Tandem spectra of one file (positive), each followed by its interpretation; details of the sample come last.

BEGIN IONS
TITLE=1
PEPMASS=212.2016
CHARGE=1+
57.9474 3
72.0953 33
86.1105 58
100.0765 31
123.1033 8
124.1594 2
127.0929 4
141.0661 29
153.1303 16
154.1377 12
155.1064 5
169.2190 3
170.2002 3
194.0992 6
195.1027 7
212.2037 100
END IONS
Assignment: Low-mass fragments fit 100.0765 C5H10NO+. No confident formula. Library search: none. RT = 28.6 min

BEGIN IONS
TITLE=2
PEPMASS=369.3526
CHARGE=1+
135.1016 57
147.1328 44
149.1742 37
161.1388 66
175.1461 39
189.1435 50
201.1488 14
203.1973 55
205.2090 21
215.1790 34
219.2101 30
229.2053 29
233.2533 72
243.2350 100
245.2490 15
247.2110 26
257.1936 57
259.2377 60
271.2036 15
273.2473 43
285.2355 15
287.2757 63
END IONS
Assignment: The ion is C27H45+. A better scan would help confirm this. Some main peaks are unassigned, so the spectrum may be mixed. RT = 27.9 min

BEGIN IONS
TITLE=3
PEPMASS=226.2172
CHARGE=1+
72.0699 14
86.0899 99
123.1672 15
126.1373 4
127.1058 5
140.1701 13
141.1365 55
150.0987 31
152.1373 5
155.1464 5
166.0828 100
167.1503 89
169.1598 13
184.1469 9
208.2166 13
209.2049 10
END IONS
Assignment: Tentative composition C14H28NO+. A better scan would help confirm this. RT = 28.4 min

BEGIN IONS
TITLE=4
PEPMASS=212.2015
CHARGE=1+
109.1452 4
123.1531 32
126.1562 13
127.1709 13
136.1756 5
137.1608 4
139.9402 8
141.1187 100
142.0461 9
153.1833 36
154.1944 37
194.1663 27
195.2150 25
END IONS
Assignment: Tentative composition C13H26NO+. A better scan would help confirm this. RT = 28.0 min

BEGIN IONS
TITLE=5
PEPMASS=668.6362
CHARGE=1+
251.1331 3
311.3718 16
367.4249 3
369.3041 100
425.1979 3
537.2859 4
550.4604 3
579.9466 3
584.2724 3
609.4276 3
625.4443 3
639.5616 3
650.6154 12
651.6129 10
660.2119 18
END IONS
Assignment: Tentative composition C45H82NO2+. Confidence 0.59. RT = 29.0 min.
Peak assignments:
- 651.6129 C45H79O2+ loss of NH3
- 369.3041 C25H39NO+•

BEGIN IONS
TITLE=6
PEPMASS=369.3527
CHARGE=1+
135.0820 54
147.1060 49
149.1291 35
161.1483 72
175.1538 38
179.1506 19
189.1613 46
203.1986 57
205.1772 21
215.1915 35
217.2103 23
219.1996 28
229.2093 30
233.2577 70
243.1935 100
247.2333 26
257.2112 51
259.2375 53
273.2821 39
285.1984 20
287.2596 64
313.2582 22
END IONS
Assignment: Tentative composition C27H45+. A better scan would help confirm this. Some main peaks are unassigned, so the spectrum may be mixed. RT = 28.0 min

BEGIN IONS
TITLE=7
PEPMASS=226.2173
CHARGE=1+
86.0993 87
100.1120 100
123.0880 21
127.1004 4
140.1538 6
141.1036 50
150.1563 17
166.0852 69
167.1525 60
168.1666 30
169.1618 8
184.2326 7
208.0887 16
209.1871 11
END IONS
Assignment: Tentative composition C14H28NO+. RT = 28.3 min

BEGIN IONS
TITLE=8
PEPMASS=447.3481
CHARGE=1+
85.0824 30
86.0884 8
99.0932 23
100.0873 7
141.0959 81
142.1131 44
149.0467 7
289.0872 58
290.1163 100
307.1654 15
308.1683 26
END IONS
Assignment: Tentative composition C28H47O4+. A better scan would help confirm this. Some main peaks are unassigned, so the spectrum may be mixed. RT = 28.1 min

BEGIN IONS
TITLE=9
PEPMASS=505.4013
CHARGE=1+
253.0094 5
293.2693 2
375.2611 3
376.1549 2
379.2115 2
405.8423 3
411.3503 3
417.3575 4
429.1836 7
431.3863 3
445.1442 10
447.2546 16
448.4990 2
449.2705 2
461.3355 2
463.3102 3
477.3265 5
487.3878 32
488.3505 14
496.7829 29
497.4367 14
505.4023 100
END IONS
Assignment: Tentative composition C30H53N2O4+. A better scan would help confirm this. RT = 27.8 min

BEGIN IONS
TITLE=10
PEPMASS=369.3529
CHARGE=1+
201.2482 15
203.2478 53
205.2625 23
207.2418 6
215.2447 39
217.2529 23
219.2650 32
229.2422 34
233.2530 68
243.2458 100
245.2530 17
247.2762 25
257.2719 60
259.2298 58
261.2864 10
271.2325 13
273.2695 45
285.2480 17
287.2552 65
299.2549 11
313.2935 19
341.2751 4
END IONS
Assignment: Tentative composition C27H45+. A better scan would help confirm this. Some main peaks are unassigned, so the spectrum may be mixed. RT = 28.9 min

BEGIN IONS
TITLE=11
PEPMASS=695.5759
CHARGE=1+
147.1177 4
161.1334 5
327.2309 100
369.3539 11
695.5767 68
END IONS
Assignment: Probably CE 20:4, C47H76O2, as [M+Na]+. Confidence 0.80. RT = 28.1 min.
Peak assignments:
- 695.5767 precursor
- 369.3539 C27H45+
- 327.2309 C20H32NaO2+
- 161.1334 C12H17+
- 147.1177 C11H15+

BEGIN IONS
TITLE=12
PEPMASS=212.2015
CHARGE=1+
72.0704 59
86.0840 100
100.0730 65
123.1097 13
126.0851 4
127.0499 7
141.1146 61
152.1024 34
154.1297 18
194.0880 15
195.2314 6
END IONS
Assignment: Tentative composition C13H26NO+. RT = 28.2 min

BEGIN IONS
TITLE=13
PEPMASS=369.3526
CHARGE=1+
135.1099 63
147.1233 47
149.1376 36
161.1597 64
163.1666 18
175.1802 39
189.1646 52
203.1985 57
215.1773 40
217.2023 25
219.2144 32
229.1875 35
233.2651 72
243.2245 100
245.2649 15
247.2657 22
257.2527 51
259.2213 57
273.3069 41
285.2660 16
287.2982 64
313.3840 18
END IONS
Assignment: Tentative composition C27H45+. A better scan would help confirm this. Some main peaks are unassigned, so the spectrum may be mixed. RT = 28.3 min

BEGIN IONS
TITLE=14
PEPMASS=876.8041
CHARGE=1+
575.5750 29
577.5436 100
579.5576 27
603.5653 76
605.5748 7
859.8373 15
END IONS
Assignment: The ion is C55H106NO6+. A better scan would help confirm this. RT = 28.1 min

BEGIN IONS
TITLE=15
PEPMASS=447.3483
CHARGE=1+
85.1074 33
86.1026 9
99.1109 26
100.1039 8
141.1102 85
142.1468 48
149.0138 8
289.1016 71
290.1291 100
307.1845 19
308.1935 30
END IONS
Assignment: Tentative composition C28H47O4+. A better scan would help confirm this. Some main peaks are unassigned, so the spectrum may be mixed. RT = 27.9 min

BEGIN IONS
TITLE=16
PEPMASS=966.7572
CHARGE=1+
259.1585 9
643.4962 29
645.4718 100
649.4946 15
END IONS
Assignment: Tentative composition C63H100NO6+. RT = 27.8 min

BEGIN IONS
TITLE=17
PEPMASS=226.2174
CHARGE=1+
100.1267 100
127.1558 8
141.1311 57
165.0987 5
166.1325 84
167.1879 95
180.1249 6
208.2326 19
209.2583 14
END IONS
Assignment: Tentative composition C14H28NO+. A better scan would help confirm this. RT = 28.6 min

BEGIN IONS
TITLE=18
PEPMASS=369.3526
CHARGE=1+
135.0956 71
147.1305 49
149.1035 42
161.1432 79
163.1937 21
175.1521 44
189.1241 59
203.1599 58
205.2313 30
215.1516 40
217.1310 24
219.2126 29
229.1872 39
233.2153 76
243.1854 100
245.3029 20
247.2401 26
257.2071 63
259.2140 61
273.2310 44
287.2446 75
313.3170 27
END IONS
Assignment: Tentative composition C27H45+. A better scan would help confirm this. Some main peaks are unassigned, so the spectrum may be mixed. RT = 28.2 min

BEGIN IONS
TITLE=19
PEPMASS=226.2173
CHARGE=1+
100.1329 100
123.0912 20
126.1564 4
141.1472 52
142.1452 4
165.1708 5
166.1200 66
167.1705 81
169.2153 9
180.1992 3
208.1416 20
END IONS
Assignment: Tentative composition C14H28NO+. A better scan would help confirm this. RT = 29.0 min

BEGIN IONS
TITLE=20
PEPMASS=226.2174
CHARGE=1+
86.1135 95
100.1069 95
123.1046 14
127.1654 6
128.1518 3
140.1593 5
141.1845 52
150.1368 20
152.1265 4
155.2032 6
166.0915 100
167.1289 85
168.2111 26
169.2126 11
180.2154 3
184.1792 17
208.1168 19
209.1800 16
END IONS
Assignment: Tentative composition C14H28NO+. A better scan would help confirm this. RT = 28.8 min

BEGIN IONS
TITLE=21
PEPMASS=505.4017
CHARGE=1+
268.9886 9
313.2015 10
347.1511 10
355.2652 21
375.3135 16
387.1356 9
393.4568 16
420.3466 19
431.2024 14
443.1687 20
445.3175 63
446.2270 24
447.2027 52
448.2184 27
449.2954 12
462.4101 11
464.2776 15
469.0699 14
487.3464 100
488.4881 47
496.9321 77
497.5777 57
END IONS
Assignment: Tentative composition C30H53N2O4+. A better scan would help confirm this. RT = 28.7 min

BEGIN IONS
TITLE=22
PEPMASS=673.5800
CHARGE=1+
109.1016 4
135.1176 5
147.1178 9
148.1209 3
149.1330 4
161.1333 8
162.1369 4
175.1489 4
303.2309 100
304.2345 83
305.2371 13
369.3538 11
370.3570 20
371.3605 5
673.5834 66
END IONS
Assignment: Low-mass fragments fit 161.1333 C12H17+, 147.1178 C11H15+. No confident formula. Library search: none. RT = 28.3 min

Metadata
Acquired on: LTQ Velos ETD
Run type: pooled QC
Method: LC-MS/MS lipidomics, positive mode
Study: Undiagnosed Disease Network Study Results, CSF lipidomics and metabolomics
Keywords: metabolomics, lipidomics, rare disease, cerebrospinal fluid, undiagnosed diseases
